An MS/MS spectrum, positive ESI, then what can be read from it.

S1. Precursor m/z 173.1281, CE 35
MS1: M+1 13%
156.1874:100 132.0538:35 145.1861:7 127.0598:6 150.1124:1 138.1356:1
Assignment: Best ion formula, uncertain: C8H17N2O2+. A better scan would help confirm this. Much of the strong signal is not assigned to this ion. Retention time: 714 s.

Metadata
Source given for the study: Brassica oleracea var. capitata
Mass spectrometer: LTQ-FT (Thermo Fisher Scientific)
This injection: organism: Brassica oleracea var. capitata; cultivar: Kanroku; tissue: leaf
Data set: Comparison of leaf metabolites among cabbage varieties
